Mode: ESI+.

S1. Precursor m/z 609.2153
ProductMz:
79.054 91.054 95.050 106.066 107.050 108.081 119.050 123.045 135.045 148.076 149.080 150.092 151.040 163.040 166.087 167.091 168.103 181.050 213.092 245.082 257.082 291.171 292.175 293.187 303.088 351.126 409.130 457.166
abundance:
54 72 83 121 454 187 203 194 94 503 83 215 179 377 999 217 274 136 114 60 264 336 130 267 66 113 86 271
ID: The ion is C36H33O9+. This scan alone may not settle the call. Some main peaks are unassigned, so the spectrum may be mixed. It comes off at 341 s.

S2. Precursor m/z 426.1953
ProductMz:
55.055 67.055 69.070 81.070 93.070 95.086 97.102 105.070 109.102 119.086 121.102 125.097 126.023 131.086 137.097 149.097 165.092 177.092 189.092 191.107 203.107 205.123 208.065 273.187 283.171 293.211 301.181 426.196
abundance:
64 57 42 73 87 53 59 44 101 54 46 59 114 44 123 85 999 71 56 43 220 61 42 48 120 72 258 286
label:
[C4H7+] [C5H7+] [C5H9+] [C6H9+] [C7H9+] [C7H11+] [C7H13+] [C8H9+] [C8H13+] [C9H11+] [C9H13+] [C8H13O+] [C2H8NO3S+] [C10H11+] [C9H13O+] [C10H13O+] [C10H13O2+] [C11H13O2+] [C12H13O2+] [C12H15O2+] [C13H15O2+] [C13H17O2+] [C7H14NO4S+] [C18H25O2+] [C19H23O2+] [C18H29O3+] [C19H25O3+] [C21H32NO6S+ (precursor)]
ID: Ion C21H32NO6S+, likely [M+H]+ of C21H31NO6S; structure open. It comes off at 334 s.

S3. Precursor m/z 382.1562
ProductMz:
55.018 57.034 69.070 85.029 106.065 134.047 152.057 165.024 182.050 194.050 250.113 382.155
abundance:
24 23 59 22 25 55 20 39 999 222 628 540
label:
- - [C5H9+ from *CC=C(C)C] - - [C5H4N5+] - - [C6H8N5S+] [C7H8N5S+] [C11H16N5S+ from *n1cnc2c(NCC=C(C)C)nc(SC)nc21] [C16H24N5O4S+ (precursor)]
ID: [M+H]+ of C16H23N5O4S, probably CSc1nc(NCC=C(C)C)c2ncn(C3OC(CO)C(O)C3O)c2n1. Likely class: Purine nucleosides. It comes off at 334 s.
Chance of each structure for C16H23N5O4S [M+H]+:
- CSc1nc(NCC=C(C)C)c2ncn(C3OC(CO)C(O)C3O)c2n1 (78%)
- something else (22%)

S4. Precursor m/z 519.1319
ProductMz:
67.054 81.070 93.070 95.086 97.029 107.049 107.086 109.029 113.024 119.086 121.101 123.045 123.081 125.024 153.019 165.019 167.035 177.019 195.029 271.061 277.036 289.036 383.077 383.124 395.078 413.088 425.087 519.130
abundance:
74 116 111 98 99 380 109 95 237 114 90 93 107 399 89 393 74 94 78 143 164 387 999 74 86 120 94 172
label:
[C5H7+] [C6H9+] [C7H9+] [C7H11+] [C5H5O2+] [C7H7O+] [C8H11+] [C6H5O2+] [C5H5O3+] [C9H11+] [C9H13+] [C7H7O2+] [C8H11O+] [C6H5O3+] [C7H5O4+] [C8H5O4+] [C8H7O4+] [C9H5O4+] [C9H7O5+] [C15H11O5+] [C13H9O7+] [C14H9O7+] [C20H15O8+] - [C21H15O8+] [C21H17O9+] [C22H17O9+] [C28H23O10+ (precursor)]
ID: Ion C28H23O10+, likely [M+H]+ of C28H22O10; structure open. It comes off at 338 s.

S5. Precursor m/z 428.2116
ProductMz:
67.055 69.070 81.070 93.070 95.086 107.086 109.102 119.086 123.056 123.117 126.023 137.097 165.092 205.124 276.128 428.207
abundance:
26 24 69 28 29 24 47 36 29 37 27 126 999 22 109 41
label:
- - [C6H9+] - - - [C8H13+] - - - - [C9H13O+] [C10H13O2+] - [C12H22NO4S+] [C21H34NO6S+ (precursor)]
ID: Ion C21H34NO6S+, likely [M+H]+ of C21H33NO6S; structure open. Likely class: Benzopyrans. It comes off at 338 s.
Chance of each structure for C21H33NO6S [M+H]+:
- Cc1c(C)c2c(c(C)c1O)CCC(C)(CCCC(C)C(=O)NCCS(=O)(=O)O)O2 (in silico) (18%)
- something else (82%)

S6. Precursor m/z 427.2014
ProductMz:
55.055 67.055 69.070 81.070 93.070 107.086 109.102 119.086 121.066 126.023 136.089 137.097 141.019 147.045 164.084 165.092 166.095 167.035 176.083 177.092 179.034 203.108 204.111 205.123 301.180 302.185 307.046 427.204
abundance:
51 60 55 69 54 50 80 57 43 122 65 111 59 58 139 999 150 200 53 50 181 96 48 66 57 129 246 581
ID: Ion formula probably C21H32NO6S+. What was isolated is the M+1 isotope of that ion. It comes off at 335 s.

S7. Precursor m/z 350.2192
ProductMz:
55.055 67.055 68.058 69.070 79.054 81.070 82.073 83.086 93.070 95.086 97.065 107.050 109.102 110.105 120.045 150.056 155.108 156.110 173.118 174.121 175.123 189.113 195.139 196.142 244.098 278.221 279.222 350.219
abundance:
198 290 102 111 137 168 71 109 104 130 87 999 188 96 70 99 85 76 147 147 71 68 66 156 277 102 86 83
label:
[C4H7+] [C5H7+] - [C5H9+] [C6H7+] [C6H9+] - [C6H11+] [C7H9+] [C7H11+] [C6H9O+] [C7H7O+] [C8H13+] - [C7H6NO+] [C8H8NO2+] [C9H15O2+] - [C9H17O3+] - - [C9H17O4+] - - - - - [C16H32NO7+ (precursor)]
ID: Ion formula probably C16H32NO7+. This spectrum alone may not be enough to confirm it. It comes off at 341 s.

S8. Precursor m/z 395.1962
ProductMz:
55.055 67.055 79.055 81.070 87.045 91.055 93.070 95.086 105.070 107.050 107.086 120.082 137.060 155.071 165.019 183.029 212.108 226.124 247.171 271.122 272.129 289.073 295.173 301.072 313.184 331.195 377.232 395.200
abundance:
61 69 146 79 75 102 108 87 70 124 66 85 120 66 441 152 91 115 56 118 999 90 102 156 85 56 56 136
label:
[C4H7+] [C5H7+] [C6H7+] [C6H9+] [C4H7O2+] [C7H7+] [C7H9+] [C7H11+] [C8H9+] [C7H7O+] [C8H11+] [C8H10N+] [C8H9O2+] [C8H11O3+] [C8H5O4+] - [C14H14NO+] [C15H16NO+] [C16H23O2+] [C16H17NO3+•] [C16H18NO3+] - - - - - - [C23H27N2O4+ (precursor)]
ID: Ion formula probably C23H27N2O4+. This scan alone may not settle the call. It comes off at 332 s.

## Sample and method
Sample origin: Mus musculus
Instrument: Q Exactive
Dataset: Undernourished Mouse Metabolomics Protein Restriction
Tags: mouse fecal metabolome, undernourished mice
